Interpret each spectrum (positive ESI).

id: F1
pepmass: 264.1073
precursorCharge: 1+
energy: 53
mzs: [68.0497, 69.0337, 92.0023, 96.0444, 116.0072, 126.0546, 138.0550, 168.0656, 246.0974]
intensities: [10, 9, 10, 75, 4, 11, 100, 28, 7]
ann: ["C4H6N+", "C4H5O+", null, "C5H6NO+", null, "C6H8NO2+", "C7H8NO2+", "C8H10NO3+ (loss of C2H8O4)", "C10H16NO6+ (loss of H2O)"]
Interpretation: Best ion formula, uncertain: C10H18NO7+. Retention time: 2.3 min.
Possible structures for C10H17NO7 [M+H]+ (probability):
- CC(=O)NC1C(O)OC(CO)C(OC(C)=O)C1O 0.22
- CC(=O)NC1C(O)OC(COC(C)=O)C(O)C1O 0.14
- CC(=O)NC1C(OCC=O)OC(CO)C(O)C1O 0.11
- other 0.53

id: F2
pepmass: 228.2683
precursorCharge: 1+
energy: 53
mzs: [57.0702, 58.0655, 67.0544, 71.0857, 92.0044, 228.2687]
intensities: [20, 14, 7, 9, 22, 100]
ann: ["C4H9+", "C3H8N+", null, "C5H11+", null, "C15H34N+ precursor"]
Interpretation: Ion formula C15H34N+; adduct and structure open. Retention time: 3.6 min.

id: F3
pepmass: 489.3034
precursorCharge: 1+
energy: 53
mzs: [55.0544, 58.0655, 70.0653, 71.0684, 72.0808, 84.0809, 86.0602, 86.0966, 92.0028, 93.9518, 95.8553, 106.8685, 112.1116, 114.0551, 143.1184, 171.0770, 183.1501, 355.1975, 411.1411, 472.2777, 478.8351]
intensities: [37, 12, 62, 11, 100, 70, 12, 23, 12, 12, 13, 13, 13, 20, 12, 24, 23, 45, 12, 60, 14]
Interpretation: Losses from the precursor: NH3 to 472.2777. By mass alone: 171.0770 C7H11N2O3+, 143.1184 C7H15N2O+, 114.0551 C5H8NO2+, 86.0966 C5H12N+, 86.0602 C4H8NO+, 84.0809 C5H10N+, 72.0808 C4H10N+, 70.0653 C4H8N+, 58.0655 C3H8N+, 55.0544 C4H7+. Possible markers: 86.0966 (leucine or isoleucine immonium), 84.0809 (lysine or pipecolate immonium), 70.0653 (proline immonium). Tentative formulas, best first: C21H41N6O7+ (71% of fragment height). Retention time: 1.8 min.

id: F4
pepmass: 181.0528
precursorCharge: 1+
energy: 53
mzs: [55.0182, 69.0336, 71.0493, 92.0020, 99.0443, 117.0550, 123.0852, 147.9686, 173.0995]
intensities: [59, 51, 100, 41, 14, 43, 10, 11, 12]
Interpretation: Tentative formulas, best first: C6H13O4S+ (68% of fragment height). Top candidate: [M+H]+ of C6H12O4S. Under C6H13O4S+: peaks explained: 117.0550 C5H9O3+, 99.0443 C5H7O2+, 71.0493 C4H7O+, 69.0336 C4H5O+, 55.0182 C3H3O+. Retention time: 2.3 min.

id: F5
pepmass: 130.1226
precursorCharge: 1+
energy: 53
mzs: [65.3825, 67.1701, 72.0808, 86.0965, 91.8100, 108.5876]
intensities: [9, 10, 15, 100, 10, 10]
ann: [null, null, "C4H10N+ (loss of C3H6O)", "C5H12N+ (loss of C2H4O)", null, null]
Interpretation: Ion C7H16NO+, likely [M+H]+ of C7H15NO; structure open. The spectrum may be mixed. Retention time: 6.6 min.

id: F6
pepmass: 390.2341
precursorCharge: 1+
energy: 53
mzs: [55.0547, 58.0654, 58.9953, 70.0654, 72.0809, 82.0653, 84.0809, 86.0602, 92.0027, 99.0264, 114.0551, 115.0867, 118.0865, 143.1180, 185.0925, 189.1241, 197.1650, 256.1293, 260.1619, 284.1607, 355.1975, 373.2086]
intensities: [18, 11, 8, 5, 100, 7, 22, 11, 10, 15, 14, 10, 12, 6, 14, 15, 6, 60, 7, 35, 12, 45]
ann: ["C4H7+", "C3H8N+", null, "C4H8N+", "C4H10N+", "C5H8N+", "C5H10N+", "C4H8NO+", null, null, "C5H8NO2+", "C5H11N2O+", "C5H12NO2+", "C7H15N2O+", "C8H13N2O3+", "C8H17N2O3+", "C11H21N2O+", "C11H18N3O4+", null, "C13H22N3O4+", "C16H27N4O5+ (loss of H2O + NH3)", "C16H29N4O6+ (loss of NH3)"]
Interpretation: Best ion formula, uncertain: C16H32N5O6+. Retention time: 1.9 min.

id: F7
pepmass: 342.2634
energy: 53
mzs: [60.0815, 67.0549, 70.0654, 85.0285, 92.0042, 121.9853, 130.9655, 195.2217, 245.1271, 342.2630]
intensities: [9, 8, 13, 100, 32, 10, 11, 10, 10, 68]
ann: ["C3H10N+", "C5H7+", "C4H8N+", "C4H5O2+", null, null, null, null, null, "C19H36NO4+ precursor"]
Interpretation: Best ion formula, uncertain: C19H36NO4+. Retention time: 5.6 min.

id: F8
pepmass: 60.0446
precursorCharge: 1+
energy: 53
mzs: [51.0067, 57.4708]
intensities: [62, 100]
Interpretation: Best ion formula, uncertain: C2H6NO+. Possibly formed in the source. Much of the strong signal is not assigned to this ion. Retention time: 0.2 min.

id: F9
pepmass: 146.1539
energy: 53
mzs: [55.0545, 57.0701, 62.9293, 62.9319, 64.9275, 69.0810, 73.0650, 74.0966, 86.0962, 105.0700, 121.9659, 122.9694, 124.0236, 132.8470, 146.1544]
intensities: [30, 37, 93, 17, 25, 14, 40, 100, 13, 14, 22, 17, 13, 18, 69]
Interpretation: Ion C8H20NO+, likely [M+H]+ of C8H19NO; structure open. Retention time: 5.0 min.

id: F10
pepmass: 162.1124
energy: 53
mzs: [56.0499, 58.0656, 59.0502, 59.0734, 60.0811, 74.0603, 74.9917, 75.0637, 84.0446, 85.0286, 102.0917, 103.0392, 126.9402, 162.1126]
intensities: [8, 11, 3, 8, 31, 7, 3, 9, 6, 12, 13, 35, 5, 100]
ann: ["C3H6N+", "C3H8N+", "C3H7O+", null, "C3H10N+", "C3H8NO+ (loss of C4H8O2)", null, null, "C4H6NO+ (loss of C3H10O2)", "C4H5O2+ (loss of C3H11NO)", "C5H12NO+ (loss of C2H4O2)", "C4H7O3+ (loss of C3H9N)", null, "C7H16NO3+ precursor"]
Interpretation: Ion formula C7H16NO3+; adduct and structure open. Class: Organonitrogen compounds. This scan alone may not settle the call. Retention time: 11.6 min.

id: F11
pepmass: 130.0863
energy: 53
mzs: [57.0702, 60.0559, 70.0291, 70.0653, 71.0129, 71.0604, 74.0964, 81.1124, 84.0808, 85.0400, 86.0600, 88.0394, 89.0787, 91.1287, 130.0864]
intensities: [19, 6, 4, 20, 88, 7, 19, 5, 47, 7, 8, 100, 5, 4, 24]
ann: ["C4H9+ (loss of C2H3NO2)", null, "C3H4NO+ (loss of C3H8O)", "C4H8N+ (loss of C2H4O2)", "C3H3O2+ (loss of C3H9N)", null, "C4H12N+ (loss of C2O2)", null, "C5H10N+ (loss of CH2O2)", null, "C4H8NO+ (loss of C2H4O)", "C3H6NO2+ (loss of C3H6)", null, null, "C6H12NO2+ precursor"]
Interpretation: Ion C6H12NO2+, likely [M+H]+ of C6H11NO2; structure open. The spectrum may be mixed. Retention time: 13.1 min.

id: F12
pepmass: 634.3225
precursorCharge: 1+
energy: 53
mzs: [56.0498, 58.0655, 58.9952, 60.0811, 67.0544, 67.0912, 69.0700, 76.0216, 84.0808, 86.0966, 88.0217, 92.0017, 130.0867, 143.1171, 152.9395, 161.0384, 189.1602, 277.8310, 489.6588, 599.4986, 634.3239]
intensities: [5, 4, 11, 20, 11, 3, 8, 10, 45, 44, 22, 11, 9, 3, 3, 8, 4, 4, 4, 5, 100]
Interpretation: By mass alone: 130.0867 C6H12NO2+, 86.0966 C5H12N+, 84.0808 C5H10N+, 69.0700 C5H9+, 67.0544 C5H7+, 60.0811 C3H10N+, 58.0655 C3H8N+, 56.0498 C3H6N+. Possible markers: 86.0966 (leucine or isoleucine immonium), 84.0808 (lysine or pipecolate immonium). Retention time: 15.0 min.

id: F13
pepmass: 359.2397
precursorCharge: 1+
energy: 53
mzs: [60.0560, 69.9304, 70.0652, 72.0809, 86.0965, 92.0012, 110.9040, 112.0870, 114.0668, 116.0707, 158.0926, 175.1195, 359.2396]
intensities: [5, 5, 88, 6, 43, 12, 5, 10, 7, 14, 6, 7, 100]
ann: [null, null, "C4H8N+", "C4H10N+", "C5H12N+", "C4N2O+•", null, "C5H10N3+", "C4H8N3O+", "C5H10NO2+", "C6H12N3O2+", "C6H15N4O2+", "C15H31N6O4+ precursor"]
Interpretation: [M+H]+ of C15H30N6O4; a weak lead is alanylisoleucylarginine, CCC(C)C(NC(=O)C(C)N)C(=O)NC(CCCN=C(N)N)C(=O)O or something close to it. Retention time: 15.0 min.
Possible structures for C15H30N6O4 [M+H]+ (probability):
- alanylleucylarginine, CC(C)CC(NC(=O)C(C)N)C(=O)NC(CCCN=C(N)N)C(=O)O 0.07
- alanylisoleucylarginine, CCC(C)C(NC(=O)C(C)N)C(=O)NC(CCCN=C(N)N)C(=O)O 0.04
- other 0.89

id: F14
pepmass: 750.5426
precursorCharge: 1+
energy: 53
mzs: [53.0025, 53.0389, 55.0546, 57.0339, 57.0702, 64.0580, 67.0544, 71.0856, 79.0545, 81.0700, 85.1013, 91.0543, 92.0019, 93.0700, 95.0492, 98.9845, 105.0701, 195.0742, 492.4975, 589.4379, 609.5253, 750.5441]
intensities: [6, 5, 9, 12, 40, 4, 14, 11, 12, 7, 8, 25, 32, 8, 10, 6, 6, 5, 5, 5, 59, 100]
ann: ["C3HO+", "C4H5+", "C4H7+", "C3H5O+", "C4H9+", null, "C5H7+", "C5H11+", "C6H7+", "C6H9+", "C6H13+", "C7H7+", null, "C7H9+", "C6H7O+", "H4O4P+", "C8H9+", null, null, "C36H62O4P+", "C41H69O3+", "C43H77NO7P+ precursor"]
Interpretation: Ion formula C43H77NO7P+; adduct and structure open. This scan alone may not settle the call. Retention time: 6.7 min.

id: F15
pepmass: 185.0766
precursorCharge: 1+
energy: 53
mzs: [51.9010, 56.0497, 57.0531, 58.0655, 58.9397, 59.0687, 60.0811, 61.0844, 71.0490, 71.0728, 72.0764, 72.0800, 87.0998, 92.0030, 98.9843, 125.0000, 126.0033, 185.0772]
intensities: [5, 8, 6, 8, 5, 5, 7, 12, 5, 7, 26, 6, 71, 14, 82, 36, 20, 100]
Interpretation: [M]+ of C5H15NO4P: Phosphocholine, C[N+](C)(C)CCOP(=O)([O-])O. What was isolated is the M+1 isotope of that ion. Retention time: 15.3 min.

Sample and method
Organism: Mus musculus
Mass spectrometer: Thermo Q Exactive Orbitrap
Treatment: vehicle (saline)
Material: duodenum intestinal content
Time: 4 h after injection
Sample metadata: sample source: Intestinal content; chromatography: HILIC; Merck SeQuant ZIC-HILIC (150 x 2.1 mm, 5 µm)
Dataset: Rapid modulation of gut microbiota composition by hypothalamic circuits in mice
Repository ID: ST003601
